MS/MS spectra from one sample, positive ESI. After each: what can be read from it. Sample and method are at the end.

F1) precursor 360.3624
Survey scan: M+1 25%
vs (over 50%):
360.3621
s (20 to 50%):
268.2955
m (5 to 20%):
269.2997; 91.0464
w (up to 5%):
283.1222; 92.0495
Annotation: Best ion formula, uncertain: C25H46N+. This scan alone may not settle the call. It comes off at 7.9 min. Energy setting: 15.

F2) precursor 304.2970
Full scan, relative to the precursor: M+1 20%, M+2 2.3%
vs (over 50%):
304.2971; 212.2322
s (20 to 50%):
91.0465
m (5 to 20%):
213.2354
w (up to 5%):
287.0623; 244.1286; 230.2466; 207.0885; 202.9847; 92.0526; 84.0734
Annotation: Composition C21H38N+; not identified further. This scan alone may not settle the call. It comes off at 7.9 min. Energy setting: 15.

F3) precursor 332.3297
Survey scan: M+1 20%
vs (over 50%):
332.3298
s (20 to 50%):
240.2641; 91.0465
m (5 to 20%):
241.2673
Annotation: Composition C23H42N+; not identified further. This scan alone may not settle the call. It comes off at 7.9 min. Energy setting: 15.

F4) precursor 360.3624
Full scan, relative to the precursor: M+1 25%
vs (over 50%):
360.3625 [C25H46N+ precursor]
s (20 to 50%):
268.2969 [C18H38N+ (C7H8 lost)]
m (5 to 20%):
269.2997; 91.0470
w (up to 5%):
270.3039; 93.0619; 92.0487
Annotation: [M]+ of C25H46N; a weak lead is Cetalkonium, CCCCCCCCCCCCCCCC[N+](C)(C)Cc1ccccc1 or something close to it. Confidence 0.66. It comes off at 7.9 min. Energy setting: 15.
Chance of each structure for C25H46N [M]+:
Cetalkonium, CCCCCCCCCCCCCCCC[N+](C)(C)Cc1ccccc1 66%
not listed 34%

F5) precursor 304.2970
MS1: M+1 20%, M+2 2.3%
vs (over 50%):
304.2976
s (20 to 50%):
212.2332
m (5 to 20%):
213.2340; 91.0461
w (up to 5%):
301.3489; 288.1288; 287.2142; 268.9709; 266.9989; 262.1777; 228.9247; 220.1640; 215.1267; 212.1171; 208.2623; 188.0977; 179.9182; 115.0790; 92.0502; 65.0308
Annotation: Composition C21H38N+; not identified further. It comes off at 7.9 min. Energy setting: 15.

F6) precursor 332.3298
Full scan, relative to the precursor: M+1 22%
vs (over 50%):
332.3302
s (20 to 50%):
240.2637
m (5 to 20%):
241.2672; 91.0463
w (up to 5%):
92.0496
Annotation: Composition C23H42N+; not identified further. This scan alone may not settle the call. It comes off at 7.9 min. Energy setting: 15.

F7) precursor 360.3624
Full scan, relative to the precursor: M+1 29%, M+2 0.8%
vs (over 50%):
360.3629 [C25H46N+ precursor]
s (20 to 50%):
268.2957 [C18H38N+ (C7H8 lost)]
m (5 to 20%):
269.3011; 91.0463
w (up to 5%):
344.0155
Annotation: Likely Cetalkonium, CCCCCCCCCCCCCCCC[N+](C)(C)Cc1ccccc1 or a close isomer (C25H46N, [M]+). This scan alone may not settle the call. Confidence 0.77. It comes off at 7.9 min. Energy setting: 15.
Chance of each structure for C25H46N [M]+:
Cetalkonium, CCCCCCCCCCCCCCCC[N+](C)(C)Cc1ccccc1 77%
not listed 23%

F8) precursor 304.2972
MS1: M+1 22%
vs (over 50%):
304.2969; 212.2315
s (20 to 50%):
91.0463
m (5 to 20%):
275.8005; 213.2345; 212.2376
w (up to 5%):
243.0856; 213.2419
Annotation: Composition C21H38N+; not identified further. This scan alone may not settle the call. It comes off at 7.9 min. Energy setting: 15.

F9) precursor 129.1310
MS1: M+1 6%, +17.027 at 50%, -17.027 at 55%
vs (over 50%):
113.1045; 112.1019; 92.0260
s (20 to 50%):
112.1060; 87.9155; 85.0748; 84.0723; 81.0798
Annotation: Mass differences fit C2H7N to 84.0723. Formula: undetermined. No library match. It comes off at 7.9 min. Energy setting: 15.

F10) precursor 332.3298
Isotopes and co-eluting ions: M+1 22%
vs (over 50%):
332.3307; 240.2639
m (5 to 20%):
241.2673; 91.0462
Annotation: Composition C23H42N+; not identified further. This scan alone may not settle the call. It comes off at 7.9 min. Energy setting: 15.

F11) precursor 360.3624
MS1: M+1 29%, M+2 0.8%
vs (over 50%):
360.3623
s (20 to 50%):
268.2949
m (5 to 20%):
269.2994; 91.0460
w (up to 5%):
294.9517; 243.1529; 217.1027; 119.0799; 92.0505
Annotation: Best ion formula, uncertain: C25H46N+. This scan alone may not settle the call. It comes off at 7.9 min. Energy setting: 15.

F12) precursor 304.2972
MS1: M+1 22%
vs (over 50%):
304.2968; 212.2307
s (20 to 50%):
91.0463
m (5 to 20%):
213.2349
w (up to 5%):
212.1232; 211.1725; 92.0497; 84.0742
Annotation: Composition C21H38N+; not identified further. This scan alone may not settle the call. Much of the strong signal is not assigned to this ion. It comes off at 8.0 min. Energy setting: 15.

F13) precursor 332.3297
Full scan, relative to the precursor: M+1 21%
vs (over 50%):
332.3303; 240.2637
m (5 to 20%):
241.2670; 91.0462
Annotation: Composition C23H42N+; not identified further. This scan alone may not settle the call. It comes off at 8.0 min. Energy setting: 15.

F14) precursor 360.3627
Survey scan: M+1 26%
vs (over 50%):
360.3623 [C25H46N+ precursor]
s (20 to 50%):
268.2964 [C18H38N+ (C7H8 lost)]
m (5 to 20%):
269.3017; 186.8946; 91.0470
w (up to 5%):
313.2216; 283.0686; 270.3046; 269.2903; 256.1163; 92.0483
Annotation: Likely Cetalkonium, CCCCCCCCCCCCCCCC[N+](C)(C)Cc1ccccc1 or a close isomer (C25H46N, [M]+). This scan alone may not settle the call. Confidence 0.77. It comes off at 8.0 min. Energy setting: 15.
Chance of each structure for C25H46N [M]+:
Cetalkonium, CCCCCCCCCCCCCCCC[N+](C)(C)Cc1ccccc1 77%
not listed 23%

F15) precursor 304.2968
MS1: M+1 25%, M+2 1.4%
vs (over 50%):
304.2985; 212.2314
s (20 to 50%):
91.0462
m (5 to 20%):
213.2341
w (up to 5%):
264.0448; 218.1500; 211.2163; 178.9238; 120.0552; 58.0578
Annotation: Composition C21H38N+; not identified further. It comes off at 8.0 min. Energy setting: 15.

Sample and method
Acquired on: Waters SYNAPT G2-S
